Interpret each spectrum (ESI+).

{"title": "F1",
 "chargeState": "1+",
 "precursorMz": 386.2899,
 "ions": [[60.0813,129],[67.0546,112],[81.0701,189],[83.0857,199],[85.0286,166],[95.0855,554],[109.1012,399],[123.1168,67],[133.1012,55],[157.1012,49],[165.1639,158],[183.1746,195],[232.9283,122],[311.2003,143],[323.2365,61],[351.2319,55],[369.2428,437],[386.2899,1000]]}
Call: Best ion formula, uncertain: C21H40NO5+. Estimated probability 0.76. Retention 4.4 min.
Peaks: 60.0813 C3H10N+; 67.0546 C5H7+; 81.0701 C6H9+; 83.0857 C6H11+; 85.0286 C4H5O2+; 95.0855 C7H11+; 109.1012 C8H13+; 123.1168 C9H15+; 133.1012 C10H13+; 157.1012 C12H13+; 165.1639 C12H21+; 183.1746 C12H23O+; 386.2899 C21H40NO5+ (precursor)

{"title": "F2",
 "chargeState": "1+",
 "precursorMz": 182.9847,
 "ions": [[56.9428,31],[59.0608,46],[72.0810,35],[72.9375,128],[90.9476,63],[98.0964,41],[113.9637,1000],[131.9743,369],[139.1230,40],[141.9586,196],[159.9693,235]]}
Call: Likely inorganic or metal-containing ion. Estimated probability 0.80. Retention 4.5 min.

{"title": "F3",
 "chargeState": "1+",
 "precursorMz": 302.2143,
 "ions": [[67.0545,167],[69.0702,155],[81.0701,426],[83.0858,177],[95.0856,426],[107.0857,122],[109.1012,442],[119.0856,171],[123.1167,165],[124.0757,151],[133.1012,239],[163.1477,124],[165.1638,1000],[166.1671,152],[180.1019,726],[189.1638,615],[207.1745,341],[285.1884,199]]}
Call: Best ion formula, uncertain: C16H32NO2S+. A better scan would help confirm this. Estimated probability 0.76. Retention 4.5 min.
Peaks: 67.0545 C5H7+; 69.0702 C5H9+; 81.0701 C6H9+; 83.0858 C6H11+; 95.0856 C7H11+; 107.0857 C8H11+; 109.1012 C8H13+; 119.0856 C9H11+; 123.1167 C9H15+; 124.0757 C7H10NO+; 133.1012 C10H13+; 163.1477 C12H19+; 165.1638 C12H21+; 189.1638 C14H21+; 207.1745 C14H23O+; 285.1884 C16H29O2S+

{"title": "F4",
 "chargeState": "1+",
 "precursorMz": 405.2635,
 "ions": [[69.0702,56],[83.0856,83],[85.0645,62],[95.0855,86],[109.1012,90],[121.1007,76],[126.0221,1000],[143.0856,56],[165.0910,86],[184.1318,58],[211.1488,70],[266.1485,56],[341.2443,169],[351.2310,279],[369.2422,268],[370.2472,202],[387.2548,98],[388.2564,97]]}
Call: Best ion formula, uncertain: C24H37O5+. Some main peaks are unassigned, so the spectrum may be mixed. Retention 4.5 min.

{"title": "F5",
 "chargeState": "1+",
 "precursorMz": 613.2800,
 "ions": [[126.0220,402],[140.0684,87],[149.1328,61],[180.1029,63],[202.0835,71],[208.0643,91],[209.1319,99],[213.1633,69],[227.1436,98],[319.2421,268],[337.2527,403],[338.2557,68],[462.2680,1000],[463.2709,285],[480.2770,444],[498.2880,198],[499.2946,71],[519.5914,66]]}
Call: Tentatively 3-Sulfocholyltaurine, CC(CCC(=O)NCCS(=O)(=O)O)C1CCC2C3C(O)CC4CC(OS(=O)(=O)O)CCC4(C)C3CC(O)C12C or a related isomer (C26H45NO10S2, [M+NH4]+). Class: Steroids and steroid derivatives. Estimated probability 0.52. Retention 4.5 min.
Peaks: 126.0220 C2H8NO3S+; 149.1328 C11H17+; 180.1029 C10H14NO2+; 208.0643 C7H14NO4S+; 213.1633 C16H21+; 227.1436 C16H19O+; 462.2680 C22H40NO9+; 499.2946 C23H47O9S+
Ranked candidates for C26H45NO10S2 [M+NH4]+: 3-Sulfocholyltaurine, CC(CCC(=O)NCCS(=O)(=O)O)C1CCC2C3C(O)CC4CC(OS(=O)(=O)O)CCC4(C)C3CC(O)C12C 28%; CC(CCC(=O)NCCS(=O)(=O)O)C1CCC2C3C(OS(=O)(=O)O)CC4CC(O)CCC4(C)C3CC(O)C12C 14%; CC(CCC(=O)NCCS(=O)(=O)O)C1CCC2C3C(O)CC4CC(O)CCC4(C)C3CC(OS(=O)(=O)O)C12C (in silico) 3%; other 55%

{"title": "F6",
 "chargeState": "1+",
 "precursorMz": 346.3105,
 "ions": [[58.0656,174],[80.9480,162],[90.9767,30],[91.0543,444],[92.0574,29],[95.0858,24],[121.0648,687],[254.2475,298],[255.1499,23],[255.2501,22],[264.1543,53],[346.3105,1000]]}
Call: Likely CC(=O)CCCCCCCCCCCC[N+](C)(C)Cc1ccccc1 or a close isomer (C23H40NO, [M]+). Class: Benzene and substituted derivatives. Estimated probability 0.76. Retention 4.5 min.
Peaks: 58.0656 C3H8N+; 91.0543 C7H7+; 121.0648 C8H9O+; 254.2475 C16H32NO+; 346.3105 C23H40NO+ (precursor)
Ranked candidates for C23H40NO [M]+: CC(=O)CCCCCCCCCCCC[N+](C)(C)Cc1ccccc1 76%; other 24%

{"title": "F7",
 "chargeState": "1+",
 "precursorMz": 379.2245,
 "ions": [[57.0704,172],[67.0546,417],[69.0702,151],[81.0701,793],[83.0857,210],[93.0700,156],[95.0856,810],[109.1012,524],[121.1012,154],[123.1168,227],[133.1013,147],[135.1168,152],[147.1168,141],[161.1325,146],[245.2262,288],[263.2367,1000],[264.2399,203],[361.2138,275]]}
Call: Ion C18H36O6P+, likely [M+H]+ of C18H35O6P; structure open. Another ion of the same compound would help confirm this. Estimated probability 0.84. Retention 4.6 min.
Peaks: 57.0704 C4H9+; 67.0546 C5H7+; 69.0702 C5H9+; 81.0701 C6H9+; 83.0857 C6H11+; 93.0700 C7H9+; 95.0856 C7H11+; 109.1012 C8H13+; 121.1012 C9H13+; 123.1168 C9H15+; 133.1013 C10H13+; 135.1168 C10H15+; 147.1168 C11H15+; 161.1325 C12H17+; 361.2138 C18H34O5P+

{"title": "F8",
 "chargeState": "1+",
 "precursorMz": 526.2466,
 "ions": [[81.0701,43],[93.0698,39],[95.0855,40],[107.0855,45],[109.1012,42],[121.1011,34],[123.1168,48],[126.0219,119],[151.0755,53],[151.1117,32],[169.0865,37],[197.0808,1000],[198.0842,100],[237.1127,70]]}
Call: Best ion formula, uncertain: C26H40NO8S+. A better scan would help confirm this. Estimated probability 0.73. Retention 4.6 min.
Peaks: 81.0701 C6H9+; 95.0855 C7H11+; 107.0855 C8H11+; 109.1012 C8H13+; 123.1168 C9H15+; 126.0219 C2H8NO3S+; 151.0755 C9H11O2+; 197.0808 C10H13O4+; 237.1127 C13H17O4+
Ranked candidates for C26H39NO8S [M+H]+: COc1c(O)c(C)c(CC=C(C)CCC=C(C)CCC=C(C)C(=O)NCCS(=O)(=O)O)c(O)c1OC (in silico) 10%; other 90%

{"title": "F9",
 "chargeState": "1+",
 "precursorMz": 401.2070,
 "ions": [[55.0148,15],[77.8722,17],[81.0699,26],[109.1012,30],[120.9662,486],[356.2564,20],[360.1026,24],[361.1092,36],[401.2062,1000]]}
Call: Ion formula C18H35NaO6P+; adduct and structure open. A better scan would help confirm this. Retention 4.6 min.

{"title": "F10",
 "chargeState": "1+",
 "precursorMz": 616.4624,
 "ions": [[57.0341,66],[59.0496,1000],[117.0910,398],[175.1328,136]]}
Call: [M+NH4]+ of C30H62O11, probably PPG (10), CC(O)COC(C)COC(C)COC(C)COC(C)COC(C)COC(C)COC(C)COC(C)COC(C)CO. Class: Organooxygen compounds. Estimated probability 0.81. Retention 4.6 min.
Peaks: 57.0341 C3H5O+; 59.0496 C3H7O+; 117.0910 C6H13O2+; 175.1328 C9H19O3+
Ranked candidates for C30H62O11 [M+NH4]+: PPG (10), CC(O)COC(C)COC(C)COC(C)COC(C)COC(C)COC(C)COC(C)COC(C)COC(C)CO 81%; CC(O)COC(C)COC(C)COC(C)COC(C)COCC(C)OCC(C)OCC(C)OCC(C)OCC(C)O 6%; other 13%

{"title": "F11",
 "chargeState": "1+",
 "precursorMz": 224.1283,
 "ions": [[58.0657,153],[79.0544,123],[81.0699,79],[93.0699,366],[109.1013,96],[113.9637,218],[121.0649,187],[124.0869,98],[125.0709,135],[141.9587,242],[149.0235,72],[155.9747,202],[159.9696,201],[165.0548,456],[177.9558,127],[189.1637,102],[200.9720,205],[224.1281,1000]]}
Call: Best ion formula, uncertain: C12H18NO3+. Retention 4.6 min.

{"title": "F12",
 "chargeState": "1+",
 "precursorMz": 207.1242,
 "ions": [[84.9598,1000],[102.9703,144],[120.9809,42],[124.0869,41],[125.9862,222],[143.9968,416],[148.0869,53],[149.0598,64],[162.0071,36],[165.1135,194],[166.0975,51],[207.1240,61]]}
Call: Best ion formula, uncertain: C10H15N4O+. This spectrum alone may not be enough to confirm it. Some main peaks are unassigned, so the spectrum may be mixed. Retention 4.6 min.

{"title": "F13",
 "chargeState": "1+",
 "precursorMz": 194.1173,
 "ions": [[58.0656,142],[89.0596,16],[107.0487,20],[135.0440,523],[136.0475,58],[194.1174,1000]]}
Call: Ion C11H16NO2+, likely [M]+ of C11H16NO2; structure open. Estimated probability 0.87. Retention 4.6 min.
Peaks: 58.0656 C3H8N+; 135.0440 C8H7O2+; 194.1174 C11H16NO2+ (precursor)
Ranked candidates for C11H16NO2 [M]+: (4-carboxyphenyl)methyl-trimethylazanium, C[N+](C)(C)Cc1ccc(C(=O)O)cc1 56%; (3-carboxyphenyl)methyl-trimethylazanium, C[N+](C)(C)Cc1cccc(C(=O)O)c1 6%; other 38%

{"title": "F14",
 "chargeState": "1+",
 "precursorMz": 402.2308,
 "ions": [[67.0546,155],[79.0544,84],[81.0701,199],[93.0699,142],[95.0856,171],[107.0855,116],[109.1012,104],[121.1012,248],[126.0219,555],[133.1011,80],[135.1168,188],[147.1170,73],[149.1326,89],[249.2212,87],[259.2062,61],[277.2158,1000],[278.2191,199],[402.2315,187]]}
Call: A weak lead: FA 18:3;O amide of taurine, C20H35NO5S, [M+H]+. Estimated probability 0.62. Retention 4.6 min.
Peaks: 67.0546 C5H7+; 79.0544 C6H7+; 81.0701 C6H9+; 93.0699 C7H9+; 95.0856 C7H11+; 107.0855 C8H11+; 109.1012 C8H13+; 121.1012 C9H13+; 126.0219 C2H8NO3S+; 133.1011 C10H13+; 135.1168 C10H15+; 147.1170 C11H15+; 149.1326 C11H17+; 249.2212 C17H29O+; 259.2062 C18H27O+; 277.2158 C18H29O2+; 402.2315 C20H36NO5S+ (precursor)

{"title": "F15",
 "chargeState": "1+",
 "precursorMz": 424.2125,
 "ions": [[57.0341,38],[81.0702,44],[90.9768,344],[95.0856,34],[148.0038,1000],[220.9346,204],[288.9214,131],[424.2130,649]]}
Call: Ion C20H35NNaO5S+, likely [M+Na]+ of C20H35NO5S; structure open. Estimated probability 0.80. Retention 4.6 min.
Peaks: 81.0702 C6H9+; 424.2130 C20H35NNaO5S+ (precursor)

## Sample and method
Sample origin: Mus musculus
MS platform: Q Exactive
Study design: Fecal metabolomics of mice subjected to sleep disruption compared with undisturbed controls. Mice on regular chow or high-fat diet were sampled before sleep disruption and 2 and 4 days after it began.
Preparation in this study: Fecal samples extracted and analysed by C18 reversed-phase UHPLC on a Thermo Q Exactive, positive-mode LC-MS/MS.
Material: feces
Strain: C57BL/6N
Medium: high-fat diet
Method: C18 RP UHPLC, Q Exactive, positive mode
Latitude and longitude as deposited: 42.06 N, 87.67 W
Time: before sleep disruption
Treatment: sleep disruption
Title: ONR MouseStudy
